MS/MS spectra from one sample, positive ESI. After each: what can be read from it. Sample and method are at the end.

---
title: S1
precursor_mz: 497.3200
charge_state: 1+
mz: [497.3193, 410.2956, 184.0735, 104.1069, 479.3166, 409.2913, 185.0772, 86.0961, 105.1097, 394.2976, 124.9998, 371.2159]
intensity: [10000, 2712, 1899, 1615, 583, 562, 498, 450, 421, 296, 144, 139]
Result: By mass alone: 104.1069 C5H14NO+, 86.0961 C5H12N+. Eluted at 317 s.

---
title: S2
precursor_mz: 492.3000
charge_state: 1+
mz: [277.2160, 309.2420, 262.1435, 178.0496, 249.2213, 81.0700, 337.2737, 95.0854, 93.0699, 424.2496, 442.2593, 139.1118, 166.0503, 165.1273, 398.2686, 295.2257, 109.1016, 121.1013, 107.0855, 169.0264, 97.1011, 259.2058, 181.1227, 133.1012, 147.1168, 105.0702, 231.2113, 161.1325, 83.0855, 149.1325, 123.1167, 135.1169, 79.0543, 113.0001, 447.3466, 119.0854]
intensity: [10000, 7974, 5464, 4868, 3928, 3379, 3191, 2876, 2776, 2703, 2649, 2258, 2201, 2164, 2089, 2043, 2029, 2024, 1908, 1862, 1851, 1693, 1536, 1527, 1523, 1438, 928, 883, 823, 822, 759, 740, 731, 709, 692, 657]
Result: By mass alone: 95.0854 C7H11+, 93.0699 C7H9+, 81.0700 C6H9+. Eluted at 319 s.

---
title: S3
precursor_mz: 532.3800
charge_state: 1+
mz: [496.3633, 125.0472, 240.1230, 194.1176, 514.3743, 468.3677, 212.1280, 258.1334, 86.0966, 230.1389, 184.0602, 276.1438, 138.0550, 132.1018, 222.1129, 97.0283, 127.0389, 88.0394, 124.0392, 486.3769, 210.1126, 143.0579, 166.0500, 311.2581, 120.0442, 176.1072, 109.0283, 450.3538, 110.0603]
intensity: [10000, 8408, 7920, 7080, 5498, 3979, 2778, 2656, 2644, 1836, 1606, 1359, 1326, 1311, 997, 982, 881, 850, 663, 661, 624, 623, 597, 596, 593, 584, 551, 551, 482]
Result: By mass alone: 138.0550 C7H8NO2+, 88.0394 C3H6NO2+, 86.0966 C5H12N+. Eluted at 319 s.

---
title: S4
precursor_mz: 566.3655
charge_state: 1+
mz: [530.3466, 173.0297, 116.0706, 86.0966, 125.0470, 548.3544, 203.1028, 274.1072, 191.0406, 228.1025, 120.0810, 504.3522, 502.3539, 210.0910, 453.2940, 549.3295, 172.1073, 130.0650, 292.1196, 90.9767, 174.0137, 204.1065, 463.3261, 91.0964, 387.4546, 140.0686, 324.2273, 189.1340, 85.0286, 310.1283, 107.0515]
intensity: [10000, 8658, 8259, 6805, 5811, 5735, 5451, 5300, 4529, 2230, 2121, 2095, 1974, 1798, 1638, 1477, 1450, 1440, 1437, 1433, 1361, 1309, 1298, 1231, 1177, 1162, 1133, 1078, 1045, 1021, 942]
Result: Neutral losses: H2O to 548.3544, 2 H2O to 530.3466. By mass alone: 120.0810 C8H10N+, 116.0706 C5H10NO2+, 86.0966 C5H12N+. Eluted at 323 s.

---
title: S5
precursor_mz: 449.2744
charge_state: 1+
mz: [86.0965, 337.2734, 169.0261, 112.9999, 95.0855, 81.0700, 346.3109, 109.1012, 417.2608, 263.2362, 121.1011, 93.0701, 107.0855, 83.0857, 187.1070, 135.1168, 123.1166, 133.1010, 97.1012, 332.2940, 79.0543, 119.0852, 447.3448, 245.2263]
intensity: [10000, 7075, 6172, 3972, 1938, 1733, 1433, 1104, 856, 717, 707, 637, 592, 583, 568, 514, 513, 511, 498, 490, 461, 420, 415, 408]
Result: By mass alone: 95.0855 C7H11+, 86.0965 C5H12N+, 81.0700 C6H9+. Eluted at 323 s.

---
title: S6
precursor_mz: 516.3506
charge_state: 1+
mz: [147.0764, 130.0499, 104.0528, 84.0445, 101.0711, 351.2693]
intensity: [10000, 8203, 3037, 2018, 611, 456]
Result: Tentative composition C30H47N2O5+. What was isolated is the M+1 isotope of that ion. (p = 0.64). Eluted at 325 s.

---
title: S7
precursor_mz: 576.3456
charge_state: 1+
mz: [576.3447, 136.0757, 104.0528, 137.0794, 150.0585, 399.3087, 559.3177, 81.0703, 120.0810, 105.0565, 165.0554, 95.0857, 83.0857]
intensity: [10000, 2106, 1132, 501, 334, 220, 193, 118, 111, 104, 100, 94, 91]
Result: Formula candidates: C31H50N3O5S+ (score 0.60, explains 90%). By mass alone: 136.0757 C8H10NO+, 120.0810 C8H10N+, 81.0703 C6H9+. Eluted at 326 s.

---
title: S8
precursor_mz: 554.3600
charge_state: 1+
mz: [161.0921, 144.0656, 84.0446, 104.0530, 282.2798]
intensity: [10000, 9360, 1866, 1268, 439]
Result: By mass alone: 161.0921 C6H13N2O3+, 144.0656 C6H10NO3+, 84.0446 C4H6NO+. Eluted at 327 s.

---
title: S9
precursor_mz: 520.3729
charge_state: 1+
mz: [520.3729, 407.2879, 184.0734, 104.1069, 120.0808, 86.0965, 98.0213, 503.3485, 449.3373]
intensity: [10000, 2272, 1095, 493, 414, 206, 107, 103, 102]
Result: By mass alone: 120.0808 C8H10N+, 104.1069 C5H14NO+, 86.0965 C5H12N+. Eluted at 333 s.

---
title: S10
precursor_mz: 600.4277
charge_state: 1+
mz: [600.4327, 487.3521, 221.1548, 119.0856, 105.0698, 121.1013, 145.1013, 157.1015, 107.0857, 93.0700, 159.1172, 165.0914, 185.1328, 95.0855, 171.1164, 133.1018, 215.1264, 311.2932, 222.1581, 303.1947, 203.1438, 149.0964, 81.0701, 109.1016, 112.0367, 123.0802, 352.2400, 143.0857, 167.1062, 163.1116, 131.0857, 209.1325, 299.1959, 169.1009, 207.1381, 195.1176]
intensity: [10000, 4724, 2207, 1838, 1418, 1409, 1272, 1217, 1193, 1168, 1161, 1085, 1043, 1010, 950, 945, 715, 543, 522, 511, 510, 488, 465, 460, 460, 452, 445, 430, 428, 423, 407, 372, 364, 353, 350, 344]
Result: By mass alone: 121.1013 C9H13+, 119.0856 C9H11+, 105.0698 C8H9+. Eluted at 338 s.

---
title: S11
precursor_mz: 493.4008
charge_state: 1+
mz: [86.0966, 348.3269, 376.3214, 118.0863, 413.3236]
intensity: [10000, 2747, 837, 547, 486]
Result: C29H53N2O4+; most likely C29H52N2O4 as [M+H]+. No structure assigned. Likely class: Carboxylic acids and derivatives. (p = 0.78). Eluted at 338 s.

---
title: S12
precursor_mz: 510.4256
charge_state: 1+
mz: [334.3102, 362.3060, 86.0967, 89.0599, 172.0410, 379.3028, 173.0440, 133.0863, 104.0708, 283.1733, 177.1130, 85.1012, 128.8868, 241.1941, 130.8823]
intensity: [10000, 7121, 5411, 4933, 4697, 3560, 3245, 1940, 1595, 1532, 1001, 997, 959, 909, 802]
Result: Tentative composition C29H56N3O4+. Likely class: Carboxylic acids and derivatives. (p = 0.61). Eluted at 339 s.

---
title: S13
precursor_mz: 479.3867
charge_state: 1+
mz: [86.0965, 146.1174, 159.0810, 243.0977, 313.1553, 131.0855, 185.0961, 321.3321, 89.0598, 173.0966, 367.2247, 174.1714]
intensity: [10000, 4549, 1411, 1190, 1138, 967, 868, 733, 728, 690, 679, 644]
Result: C28H51N2O4+; most likely C28H50N2O4 as [M+H]+. No structure assigned. A better scan would help confirm this. (p = 0.81). Eluted at 342 s.

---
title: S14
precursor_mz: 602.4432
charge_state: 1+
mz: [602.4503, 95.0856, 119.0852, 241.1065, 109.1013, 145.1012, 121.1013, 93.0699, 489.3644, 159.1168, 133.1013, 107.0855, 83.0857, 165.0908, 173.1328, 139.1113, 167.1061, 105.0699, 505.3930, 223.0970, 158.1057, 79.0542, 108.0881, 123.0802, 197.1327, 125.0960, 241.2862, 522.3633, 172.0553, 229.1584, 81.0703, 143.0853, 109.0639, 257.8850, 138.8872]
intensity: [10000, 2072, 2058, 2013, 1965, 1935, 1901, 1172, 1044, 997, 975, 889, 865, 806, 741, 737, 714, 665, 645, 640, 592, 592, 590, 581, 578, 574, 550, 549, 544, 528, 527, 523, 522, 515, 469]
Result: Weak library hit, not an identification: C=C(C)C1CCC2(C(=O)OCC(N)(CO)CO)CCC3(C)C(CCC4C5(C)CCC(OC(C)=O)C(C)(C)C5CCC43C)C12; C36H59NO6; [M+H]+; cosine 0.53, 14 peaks. Formula candidates: C36H60NO6+ (score 0.26, explains 92%). By mass alone: 119.0852 C9H11+, 109.1013 C8H13+, 95.0856 C7H11+. Eluted at 345 s.

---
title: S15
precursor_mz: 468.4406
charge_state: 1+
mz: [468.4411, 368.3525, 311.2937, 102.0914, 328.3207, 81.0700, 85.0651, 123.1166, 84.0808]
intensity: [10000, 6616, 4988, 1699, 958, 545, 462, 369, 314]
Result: [M+H]+ of C29H57NO3; probably CCCCCCCCCCCCCCCCCC(=O)OCCN1C(C)(C)CC(O)CC1(C)C or a near isomer. Likely class: Fatty Acyls. (p = 0.71). Eluted at 348 s.
Candidates for C29H57NO3 [M+H]+, with the chance of each: CCCCCCCCCCCCCCCCCC(=O)OCCN1C(C)(C)CC(O)CC1(C)C 0.71; none of these 0.29

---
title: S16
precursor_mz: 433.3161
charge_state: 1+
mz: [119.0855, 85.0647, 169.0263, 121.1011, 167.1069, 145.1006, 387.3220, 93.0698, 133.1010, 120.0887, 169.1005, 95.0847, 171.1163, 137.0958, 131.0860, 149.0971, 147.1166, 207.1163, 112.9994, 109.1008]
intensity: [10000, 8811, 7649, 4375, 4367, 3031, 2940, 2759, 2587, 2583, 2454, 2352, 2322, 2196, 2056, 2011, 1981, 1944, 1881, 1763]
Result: By mass alone: 145.1006 C11H13+, 121.1011 C9H13+, 119.0855 C9H11+. Eluted at 349 s.

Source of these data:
Source: Zea mays
Acquired on: Q-Exactive
Preparation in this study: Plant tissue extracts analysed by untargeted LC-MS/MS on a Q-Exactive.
Treatment: uninoculated control
Material: seed
Time: time point T3
Dataset: Corn Time Laps II
